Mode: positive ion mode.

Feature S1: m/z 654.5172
[227.198] 94 = C14H27O2+
[311.295] 999 = C20H39O2+
[312.300] 121
[360.259] 101
[575.390] 114
[637.489] 289 = C34H69O10+
[638.487] 101 = C33H68NO10+
[651.448] 118
[652.430] 121
[654.512] 605 = precursor
-> Likely CCCCCCCCCCCCCCCCCC(=O)OCCOCCOCCOCCOCCOCCOCCOCCO or a close isomer (C34H68O10, [M+NH4]+). Estimated probability 0.70. It comes off at 8.2 min.
Chance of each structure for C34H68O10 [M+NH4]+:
- 70% CCCCCCCCCCCCCCCCCC(=O)OCCOCCOCCOCCOCCOCCOCCOCCO
- 30% none of these

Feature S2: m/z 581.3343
[146.101] 68
[309.280] 125 = C20H37O2+
[310.280] 74
[317.259] 72
[458.359] 60
[498.428] 56
[501.376] 999 = C26H54NaO7+
[502.377] 325
[503.393] 62
[579.358] 56
-> [M+Na]+ of C26H54O10S; a weak lead is CCCCCCCCCCCCCCOCCOCCOCCOCCOCCOCCOS(=O)(=O)O or something close to it. Class: Organic sulfuric acids and derivatives. This scan alone may not settle the call. Estimated probability 0.59. It comes off at 7.5 min.
Chance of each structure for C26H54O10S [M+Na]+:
- 59% CCCCCCCCCCCCCCOCCOCCOCCOCCOCCOCCOS(=O)(=O)O
- 41% none of these

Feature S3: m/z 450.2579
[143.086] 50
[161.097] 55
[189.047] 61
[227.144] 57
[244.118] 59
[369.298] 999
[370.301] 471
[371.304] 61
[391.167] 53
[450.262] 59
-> [M+Na]+ of C20H42O7S; a weak lead is 2-[2-(2-tetradecoxyethoxy)ethoxy]ethyl hydrogen sulfate, CCCCCCCCCCCCCCOCCOCCOCCOS(=O)(=O)O or something close to it. What was isolated is the M+1 isotope of that ion. Estimated probability 0.61. It comes off at 7.3 min.

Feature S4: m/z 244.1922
[105.037] 91
[160.054] 72
[163.148] 204 = C12H19+
[180.174] 129 = C12H22N+
[188.145] 85
[198.186] 146 = C12H24NO+
[208.171] 195 = C13H22NO+
[225.201] 74
[226.181] 999 = C13H24NO2+
[227.182] 283
-> C13H26NO3+; most likely C13H25NO3 as [M+H]+. No structure assigned. Estimated probability 0.70. It comes off at 4.0 min.

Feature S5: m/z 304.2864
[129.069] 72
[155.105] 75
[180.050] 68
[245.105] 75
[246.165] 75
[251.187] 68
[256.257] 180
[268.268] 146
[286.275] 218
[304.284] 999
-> Ion formula probably C17H38NO3+. This scan alone may not settle the call. It comes off at 4.9 min.

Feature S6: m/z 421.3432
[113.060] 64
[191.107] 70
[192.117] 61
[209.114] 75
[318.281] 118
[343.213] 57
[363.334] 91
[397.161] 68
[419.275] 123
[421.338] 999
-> Ion formula probably C23H46N2NaO3+. Another ion of the same compound would help confirm this. It comes off at 5.7 min.

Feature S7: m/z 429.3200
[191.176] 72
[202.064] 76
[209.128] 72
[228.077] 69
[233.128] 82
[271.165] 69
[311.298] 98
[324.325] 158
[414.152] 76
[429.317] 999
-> Ion formula probably C22H46NaO6+. Another ion of the same compound would help confirm this. It comes off at 6.5 min.

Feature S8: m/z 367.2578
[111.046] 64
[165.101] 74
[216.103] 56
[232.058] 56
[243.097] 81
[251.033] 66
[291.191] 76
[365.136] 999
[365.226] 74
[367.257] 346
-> Ion formula probably C18H36N2NaO4+. Another ion of the same compound would help confirm this. Some main peaks are unassigned, so the spectrum may be mixed. It comes off at 4.5 min.

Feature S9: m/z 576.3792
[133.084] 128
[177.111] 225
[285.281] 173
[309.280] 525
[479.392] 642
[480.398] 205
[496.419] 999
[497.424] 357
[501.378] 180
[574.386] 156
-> Ion formula probably C26H58NO10S+. Another ion of the same compound would help confirm this. It comes off at 7.5 min.

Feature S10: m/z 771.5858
[115.112] 291 = C7H15O+
[117.090] 185 = C6H13O2+
[173.153] 999 = C10H21O2+
[174.159] 113
[231.195] 640 = C13H27O3+
[289.235] 116 = C16H33O4+
[290.239] 147
[337.104] 130
[441.297] 133
[771.580] 164 = precursor
-> Ion formula probably C40H83O13+. This scan alone may not settle the call. Estimated probability 0.79. It comes off at 7.4 min.
Chance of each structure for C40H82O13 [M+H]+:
- 15% CCCCOC(C)COC(C)COC(C)COC(C)COC(C)COC(C)COC(C)COC(C)COC(C)COC(C)COC(C)COC(C)CO
- 10% CCCCOCC(C)OCC(C)OCC(C)OCC(C)OCC(C)OCC(C)OCC(C)OCC(C)OCC(C)OCC(C)OCC(C)OCC(C)O
- 3% CCCCOCCCOCCCOCCCOCCCOCCCOCCCOCCCOCCCOCCCOCCCOCCCOCCCO
- 72% none of these

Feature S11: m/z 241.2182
[109.102] 303 = C8H13+
[111.081] 237 = C7H11O+
[125.096] 222 = C8H13O+
[135.117] 372
[139.111] 390 = C9H15O+
[149.131] 315
[163.150] 291
[167.144] 312 = C11H19O+
[205.196] 999 = C15H25+
[223.206] 369 = C15H27O+
-> C15H29O2+; most likely C15H28O2 as [M+H]+. No structure assigned. Estimated probability 0.71. It comes off at 6.9 min.

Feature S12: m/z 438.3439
[177.114] 191
[197.098] 94
[227.202] 999 = C14H27O2+
[228.204] 174
[245.229] 77
[341.265] 143 = C20H37O4+
[353.187] 77
[395.224] 70
[421.320] 87
[436.214] 73
-> [M+NH4]+ of C22H44O7; a weak lead is CCCCCCCCCCCC(=O)OCCOCCOCCOCCOCCO or something close to it. This scan alone may not settle the call. Estimated probability 0.68. It comes off at 6.3 min.
Chance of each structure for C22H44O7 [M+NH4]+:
- 68% CCCCCCCCCCCC(=O)OCCOCCOCCOCCOCCO
- 32% none of these

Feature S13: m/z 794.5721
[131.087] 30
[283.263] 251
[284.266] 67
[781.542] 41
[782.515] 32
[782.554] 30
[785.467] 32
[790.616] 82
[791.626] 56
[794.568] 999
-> Ion formula probably C45H81NO8P+. It comes off at 7.4 min.

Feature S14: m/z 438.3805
[133.086] 269
[177.113] 68
[183.211] 61 = C13H27+
[239.149] 999 = C10H23O6+
[240.153] 185
[355.280] 369
[356.288] 105
[421.351] 725 = C23H49O6+
[422.358] 249
[423.370] 55
-> C23H52NO6+; most likely C23H48O6 as [M+NH4]+. No structure assigned. This scan alone may not settle the call. Estimated probability 0.71. It comes off at 6.8 min.
Chance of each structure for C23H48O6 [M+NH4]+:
- 9% 2-[2-[2-[2-(2-tridecoxyethoxy)ethoxy]ethoxy]ethoxy]ethanol, CCCCCCCCCCCCCOCCOCCOCCOCCOCCO
- 3% CC(C)CCCCCCCCCCOCCOCCOCCOCCOCCO
- 88% none of these

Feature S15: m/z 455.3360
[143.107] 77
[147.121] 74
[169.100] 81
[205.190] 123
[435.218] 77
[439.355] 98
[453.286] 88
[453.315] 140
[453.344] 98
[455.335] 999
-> Ion formula probably C24H48NaO6+. Another ion of the same compound would help confirm this. It comes off at 7.7 min.

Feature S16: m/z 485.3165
[133.088] 116
[161.094] 65 = C11H13O+
[195.123] 536 = C8H19O5+
[339.285] 71 = C21H39O3+
[405.357] 999 = C23H49O5+
[406.364] 150
[407.360] 90
[482.370] 76
[483.270] 65
[483.374] 183
-> C23H49O8S+; most likely C23H48O8S as [M+H]+. No structure assigned. This scan alone may not settle the call. Estimated probability 0.89. It comes off at 8.0 min.
Chance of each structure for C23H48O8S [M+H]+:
- 42% CCCCCCCCCCCCCCCOCCOCCOCCOCCOS(=O)(=O)O
- 58% none of these

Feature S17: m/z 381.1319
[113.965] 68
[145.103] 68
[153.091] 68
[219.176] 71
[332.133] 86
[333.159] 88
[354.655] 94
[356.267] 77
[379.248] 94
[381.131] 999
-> Ion formula probably C20H22NaO6+. Another ion of the same compound would help confirm this. It comes off at 5.4 min.

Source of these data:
Sample origin: Homo sapiens
Acquired on: maXis
Preparation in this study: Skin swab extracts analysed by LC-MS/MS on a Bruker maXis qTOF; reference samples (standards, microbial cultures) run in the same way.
Material: skin swab
Data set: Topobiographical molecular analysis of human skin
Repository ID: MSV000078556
